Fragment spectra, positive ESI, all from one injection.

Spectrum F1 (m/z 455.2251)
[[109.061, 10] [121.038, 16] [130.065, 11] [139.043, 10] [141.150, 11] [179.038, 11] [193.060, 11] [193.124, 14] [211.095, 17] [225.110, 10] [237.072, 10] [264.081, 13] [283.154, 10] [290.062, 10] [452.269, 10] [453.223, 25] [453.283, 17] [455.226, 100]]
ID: Tentative composition C21H36NaO9+. A better scan would help confirm this. RT = 4.4 min

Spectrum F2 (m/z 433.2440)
[[97.101, 16][C7H13+] [98.103, 15] [107.084, 14] [125.095, 46][C8H13O+] [126.100, 19] [135.083, 17] [153.089, 25] [171.099, 14] [189.113, 32][C9H17O4+] [215.094, 12] [227.128, 100][C12H19O4+] [228.130, 24] [245.138, 35][C12H21O5+] [389.237, 13] [397.178, 14] [397.222, 22][C21H33O7+ (2 H2O lost)] [415.234, 25][C21H35O8+ (H2O lost)] [431.255, 15]]
ID: Tentative composition C21H37O9+. RT = 4.4 min

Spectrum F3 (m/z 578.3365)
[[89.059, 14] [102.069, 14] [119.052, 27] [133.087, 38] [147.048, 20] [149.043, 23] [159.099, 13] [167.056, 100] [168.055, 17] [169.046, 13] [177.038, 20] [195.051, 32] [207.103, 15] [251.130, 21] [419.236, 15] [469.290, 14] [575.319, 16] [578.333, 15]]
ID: Fragments with one fitting formula: 89.059 C4H9O2+. Formula: undetermined. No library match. RT = 4.5 min

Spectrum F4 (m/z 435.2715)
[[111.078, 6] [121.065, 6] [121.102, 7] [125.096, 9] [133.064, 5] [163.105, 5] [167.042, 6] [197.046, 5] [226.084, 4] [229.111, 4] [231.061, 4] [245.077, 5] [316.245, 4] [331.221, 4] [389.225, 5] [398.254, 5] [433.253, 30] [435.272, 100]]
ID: Fragments with one fitting formula: 121.102 C9H13+. Formula: undetermined. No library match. RT = 4.5 min

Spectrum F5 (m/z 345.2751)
[[183.175, 5][C12H23O+] [226.216, 59][C14H28NO+] [227.220, 7] [240.232, 100][C15H30NO+] [241.236, 33]]
ID: Tentative composition C18H37N2O4+. Estimated probability 0.52. RT = 4.7 min

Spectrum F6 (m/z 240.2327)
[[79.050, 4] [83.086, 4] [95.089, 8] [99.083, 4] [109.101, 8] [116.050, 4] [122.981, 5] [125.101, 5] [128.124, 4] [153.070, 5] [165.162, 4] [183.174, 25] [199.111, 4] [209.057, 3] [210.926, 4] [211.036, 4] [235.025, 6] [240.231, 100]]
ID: Tentative composition C15H30NO+. RT = 4.7 min

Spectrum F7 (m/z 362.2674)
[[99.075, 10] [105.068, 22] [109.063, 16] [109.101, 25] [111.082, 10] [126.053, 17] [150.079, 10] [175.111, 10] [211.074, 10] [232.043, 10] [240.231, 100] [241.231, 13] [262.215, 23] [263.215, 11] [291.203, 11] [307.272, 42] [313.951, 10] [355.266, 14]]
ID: Tentative composition C22H36NO3+. Much of the strong signal is not assigned to this ion. RT = 4.8 min

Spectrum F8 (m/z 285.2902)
[[109.103, 5] [183.174, 11][C12H23O+] [240.232, 100][C15H30NO+ (C2H7N lost)] [241.236, 23] [242.237, 4] [285.291, 4][C17H37N2O+ precursor]]
ID: Likely formula C17H36N2O ([M+H]+, ion C17H37N2O+). A better scan would help confirm this. Estimated probability 0.82. RT = 4.8 min.
Candidates for C17H36N2O [M+H]+, with the chance of each: N-[3-(Dimethylamino)propyl]dodecanamide, CCCCCCCCCCCC(=O)NCCCN(C)C, p=12%; N-[2-(dimethylamino)ethyl]tridecanamide, CCCCCCCCCCCCC(=O)NCCN(C)C, p=12%; N-[3-(ethylamino)propyl]dodecanamide, CCCCCCCCCCCC(=O)NCCCNCC, p=5%; something else, p=71%

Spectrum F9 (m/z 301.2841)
[[95.085, 7][C7H11+] [109.102, 9][C8H13+] [110.104, 7] [121.098, 7][C4H13N2O2+] [137.134, 7][C10H17+] [143.052, 8] [176.146, 7] [178.091, 7] [182.186, 7] [183.172, 14] [185.019, 7] [191.024, 8] [209.149, 7] [240.233, 100][C15H30NO+ (C2H7NO lost)] [241.233, 26] [247.227, 7] [249.181, 8] [266.246, 15]]
ID: Likely formula C17H36N2O2 ([M+H]+, ion C17H37N2O2+). Estimated probability 0.82. RT = 4.8 min.
Candidates, with the chance of each: lauramidopropyl dimethylamine oxide, CCCCCCCCCCCC(=O)NCCC[N+](C)(C)[O-] as [M+H]+, p=30%; 3-(dodecanoylamino)propyl-hydroxy-dimethylazanium, CCCCCCCCCCCC(=O)NCCC[N+](C)(C)O as [M]+, p=6%; N-[3-(2-hydroxyethylamino)propyl]dodecanamide, CCCCCCCCCCCC(=O)NCCCNCCO as [M+H]+, p=4%; something else, p=60%

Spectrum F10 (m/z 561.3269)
[[107.085, 14][C8H11+] [125.095, 34][C8H13O+] [153.091, 16][C9H13O2+] [171.098, 19] [171.138, 100][C10H19O2+] [172.141, 26] [175.097, 43][C8H15O4+] [189.111, 43][C9H17O4+] [213.113, 29][C11H17O4+] [227.127, 41][C12H19O4+] [245.141, 24] [355.214, 14] [369.223, 23] [373.222, 27][C19H33O7+] [401.217, 14][C20H33O8+] [525.309, 19][C28H45O9+ (2 H2O lost)] [526.309, 13] [544.324, 12][C28H48O10+•]]
ID: Tentative composition C28H49O11+. RT = 5.0 min

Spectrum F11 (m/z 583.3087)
[[125.096, 7][C8H13O+] [171.100, 4][C7H16NaO3+] [171.138, 8][C10H19O2+] [175.097, 4][C8H15O4+] [179.070, 5][C10H11O3+] [200.237, 7] [211.094, 12][C9H16NaO4+] [227.127, 14] [373.226, 8] [395.203, 22][C19H32NaO7+] [396.210, 9] [409.219, 16][C20H34NaO7+] [423.200, 15][C20H32NaO8+] [424.197, 4] [437.218, 7] [558.014, 4] [581.330, 9] [583.308, 100][C28H48NaO11+ precursor]]
ID: Tentative composition C28H48NaO11+. RT = 5.0 min

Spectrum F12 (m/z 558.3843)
[[97.100, 5] [125.095, 16] [129.089, 4] [171.104, 5] [171.138, 100][C10H19O2+] [172.142, 13] [175.097, 6][C8H15O4+] [189.112, 9][C9H17O4+] [213.114, 11][C14H15NO+•] [227.128, 15][C12H19O4+] [355.211, 5] [369.227, 6] [373.220, 9] [387.236, 4] [401.216, 8]]
ID: Likely formula C26H52O11 ([M+NH4]+, ion C26H56NO11+). A better scan would help confirm this. Estimated probability 0.89. RT = 5.0 min.
Candidates for C26H52O11 [M+NH4]+, with the chance of each: CCCCCCCC(=O)OCCOCCOCCOCCOCCOCCOCCOCCOCCO, p=33%; CCCCC(CC)C(=O)OCCOCCOCCOCCOCCOCCOCCOCCOCCO, p=15%; something else, p=52%

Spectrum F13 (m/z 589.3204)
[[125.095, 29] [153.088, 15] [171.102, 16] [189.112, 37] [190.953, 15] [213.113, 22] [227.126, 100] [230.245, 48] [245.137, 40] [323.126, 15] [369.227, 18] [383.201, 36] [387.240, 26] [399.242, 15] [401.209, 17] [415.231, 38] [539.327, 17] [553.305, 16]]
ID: Tentative composition C29H49O12+. This ion alone may not settle the call. RT = 5.1 min

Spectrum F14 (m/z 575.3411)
[[97.100, 26] [107.083, 17] [125.096, 61][C8H13O+] [153.090, 32][C9H13O2+] [171.101, 36][C9H15O3+] [189.112, 75][C9H17O4+] [227.127, 100][C12H19O4+] [245.137, 37][C12H21O5+] [295.188, 19] [311.124, 31] [369.224, 55] [370.229, 19] [387.236, 64][C20H35O7+] [388.241, 13] [397.222, 22][C21H33O7+] [415.233, 26][C21H35O8+] [539.320, 14][C29H47O9+ (2 H2O lost)] [557.332, 15][C29H49O10+ (H2O lost)]]
ID: Tentative composition C29H51O11+. RT = 5.1 min

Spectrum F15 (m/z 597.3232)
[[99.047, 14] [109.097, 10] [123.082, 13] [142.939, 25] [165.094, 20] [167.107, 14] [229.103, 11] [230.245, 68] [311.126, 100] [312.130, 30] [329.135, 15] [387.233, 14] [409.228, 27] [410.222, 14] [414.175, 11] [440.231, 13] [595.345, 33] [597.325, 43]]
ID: Ion formula C29H50NaO11+; adduct and structure open. A better scan would help confirm this. Much of the strong signal is not assigned to this ion. RT = 5.2 min

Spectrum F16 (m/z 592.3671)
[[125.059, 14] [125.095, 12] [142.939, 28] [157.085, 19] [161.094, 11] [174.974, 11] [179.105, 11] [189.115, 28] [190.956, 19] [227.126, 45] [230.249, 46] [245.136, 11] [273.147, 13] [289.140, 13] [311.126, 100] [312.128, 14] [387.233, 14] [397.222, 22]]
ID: Ion formula C29H54NO11+; adduct and structure open. A better scan would help confirm this. RT = 5.2 min

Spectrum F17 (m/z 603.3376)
[[97.101, 18][C7H13+] [125.096, 37][C8H13O+] [153.092, 23] [171.100, 29] [189.112, 39][C9H17O4+] [190.952, 10] [227.128, 100][C12H19O4+] [228.130, 15] [230.252, 11] [245.138, 28][C12H21O5+] [379.208, 23] [397.223, 54][C21H33O7+] [398.226, 14] [415.231, 59][C21H35O8+] [416.235, 11] [549.299, 18] [567.318, 17][C30H47O10+ (2 H2O lost)] [585.328, 10][C30H49O11+ (H2O lost)]]
ID: Tentative composition C30H51O12+. RT = 5.2 min

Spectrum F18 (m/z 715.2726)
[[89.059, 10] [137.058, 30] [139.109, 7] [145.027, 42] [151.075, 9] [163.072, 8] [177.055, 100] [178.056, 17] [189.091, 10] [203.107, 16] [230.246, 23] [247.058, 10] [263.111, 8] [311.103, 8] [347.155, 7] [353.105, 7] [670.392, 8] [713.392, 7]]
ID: Ion formula C40H43O12+; adduct and structure open. A better scan would help confirm this. RT = 5.2 min

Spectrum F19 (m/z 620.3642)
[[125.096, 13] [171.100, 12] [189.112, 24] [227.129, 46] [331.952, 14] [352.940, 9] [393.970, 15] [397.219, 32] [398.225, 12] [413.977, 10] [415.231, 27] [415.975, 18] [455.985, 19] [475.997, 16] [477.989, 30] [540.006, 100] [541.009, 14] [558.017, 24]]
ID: Ion formula C30H54NO12+; adduct and structure open. Much of the strong signal is not assigned to this ion. RT = 5.3 min

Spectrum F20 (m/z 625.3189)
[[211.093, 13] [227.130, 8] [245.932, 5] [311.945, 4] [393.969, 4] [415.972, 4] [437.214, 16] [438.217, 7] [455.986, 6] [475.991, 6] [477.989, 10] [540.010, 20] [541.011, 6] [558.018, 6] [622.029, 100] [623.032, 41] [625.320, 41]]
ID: Ion formula C30H50NaO12+; adduct and structure open. This ion alone may not settle the call. Much of the strong signal is not assigned to this ion. RT = 5.3 min

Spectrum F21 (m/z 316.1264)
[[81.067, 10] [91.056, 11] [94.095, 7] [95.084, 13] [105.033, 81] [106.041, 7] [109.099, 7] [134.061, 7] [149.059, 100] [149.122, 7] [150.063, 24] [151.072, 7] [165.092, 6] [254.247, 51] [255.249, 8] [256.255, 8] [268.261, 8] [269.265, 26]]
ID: Fragments with one fitting formula: 165.092 C10H13O2+. Formula: undetermined. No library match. RT = 5.4 min

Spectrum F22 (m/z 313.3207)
[[85.101, 4][C6H13+] [91.056, 8] [95.084, 5] [99.047, 4] [99.083, 5] [105.025, 5] [109.101, 8][C8H13+] [111.080, 4][C7H11O+] [113.095, 4][C7H13O+] [211.208, 10] [242.152, 4] [268.264, 100][C17H34NO+ (C2H7N lost)] [269.266, 26] [270.271, 5] [293.214, 6] [313.323, 8][C19H41N2O+ precursor]]
ID: Likely formula C19H40N2O ([M+H]+, ion C19H41N2O+). A better scan would help confirm this. Estimated probability 0.82. RT = 5.5 min

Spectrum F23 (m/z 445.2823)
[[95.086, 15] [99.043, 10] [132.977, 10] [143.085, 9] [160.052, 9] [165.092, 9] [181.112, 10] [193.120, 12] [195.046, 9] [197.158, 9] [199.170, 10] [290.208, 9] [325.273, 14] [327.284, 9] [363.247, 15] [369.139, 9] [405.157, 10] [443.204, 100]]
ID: Fragments with one fitting formula: 165.092 C10H13O2+, 143.085 C11H11+, 95.086 C7H11+. Formula: undetermined. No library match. RT = 5.6 min

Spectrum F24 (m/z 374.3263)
[[255.231, 100][C16H31O2+] [256.234, 16] [268.263, 20][C17H34NO+] [269.266, 35] [270.268, 7] [297.238, 4] [374.328, 5][C21H44NO4+ precursor]]
ID: [M]+ of C21H44NO4; a weak lead is bis(2-hydroxyethyl)-methyl-(2-tetradecanoyloxyethyl)azanium, CCCCCCCCCCCCCC(=O)OCC[N+](C)(CCO)CCO or something close to it. Estimated probability 0.55. RT = 5.6 min.
Candidates for C21H44NO4 [M]+, with the chance of each: bis(2-hydroxyethyl)-methyl-(2-tetradecanoyloxyethyl)azanium, CCCCCCCCCCCCCC(=O)OCC[N+](C)(CCO)CCO, p=55%; something else, p=45%

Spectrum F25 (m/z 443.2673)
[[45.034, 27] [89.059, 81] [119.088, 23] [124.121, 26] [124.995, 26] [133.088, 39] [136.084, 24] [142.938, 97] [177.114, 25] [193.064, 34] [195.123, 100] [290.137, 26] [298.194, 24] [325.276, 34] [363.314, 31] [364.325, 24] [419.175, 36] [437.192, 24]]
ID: Tentative composition C20H43O8S+. RT = 5.7 min

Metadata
Organism: Homo sapiens
Acquired on: maXis
Material: hand skin swab
Time: clinic visit
Clinical group: transplant recipients, chronic illness
Method: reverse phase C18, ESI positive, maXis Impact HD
Extract: methanol 100%
Treatment: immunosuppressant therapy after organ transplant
Side: Right
Dataset: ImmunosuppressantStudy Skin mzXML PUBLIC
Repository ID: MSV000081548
